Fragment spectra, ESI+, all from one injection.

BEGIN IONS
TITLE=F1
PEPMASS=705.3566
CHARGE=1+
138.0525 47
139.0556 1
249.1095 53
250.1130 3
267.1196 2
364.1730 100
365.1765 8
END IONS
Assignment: Likely formula C17H27NO6 ([2M+Na]+, ion C34H54N2NaO12+). Another ion of the same compound would help confirm this. Elutes at 199 s.
Annotated peaks: 138.0525 = C5H9NNaO2+; 249.1095 = C12H18NaO4+; 364.1730 = C17H27NNaO6+

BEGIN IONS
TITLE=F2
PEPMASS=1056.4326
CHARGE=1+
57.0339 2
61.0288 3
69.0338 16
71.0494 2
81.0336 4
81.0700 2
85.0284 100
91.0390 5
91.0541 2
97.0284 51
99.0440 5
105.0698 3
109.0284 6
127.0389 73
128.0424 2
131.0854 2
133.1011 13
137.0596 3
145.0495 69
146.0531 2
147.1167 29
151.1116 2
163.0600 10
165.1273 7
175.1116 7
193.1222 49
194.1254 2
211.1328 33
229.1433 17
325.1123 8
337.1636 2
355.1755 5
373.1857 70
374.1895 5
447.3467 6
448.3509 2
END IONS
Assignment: By mass alone: 165.1273 C11H17O+, 163.0600 C6H11O5+, 147.1167 C11H15+, 145.0495 C6H9O4+, 127.0389 C6H7O3+, 109.0284 C6H5O2+, 97.0284 C5H5O2+, 85.0284 C4H5O2+, 69.0338 C4H5O+. No confident formula. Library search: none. Elutes at 200 s.

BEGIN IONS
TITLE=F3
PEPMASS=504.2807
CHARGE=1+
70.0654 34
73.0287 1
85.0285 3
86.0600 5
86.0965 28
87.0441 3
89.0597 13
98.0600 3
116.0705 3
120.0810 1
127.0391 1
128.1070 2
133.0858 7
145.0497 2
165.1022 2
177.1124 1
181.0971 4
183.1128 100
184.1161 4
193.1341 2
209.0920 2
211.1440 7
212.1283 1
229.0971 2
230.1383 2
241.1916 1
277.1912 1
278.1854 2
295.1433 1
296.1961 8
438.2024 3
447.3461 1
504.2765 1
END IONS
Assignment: Tentative composition C25H38N5O6+. Elutes at 203 s.
Annotated peaks: 70.0654 = C4H8N+; 86.0600 = C4H8NO+; 86.0965 = C5H12N+; 183.1128 = C9H15N2O2+; 211.1440 = C11H19N2O2+; 296.1961 = C15H26N3O3+; 504.2765 = C25H38N5O6+ (precursor)

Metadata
Species: Homo sapiens
Mass spectrometer: Q Exactive
Study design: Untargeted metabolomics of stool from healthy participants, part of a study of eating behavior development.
Run details: material: stool; extract: ethanol-water (9:1); method: C18 RP-UHPLC, Q Exactive, positive mode; clinical group: healthy
Study: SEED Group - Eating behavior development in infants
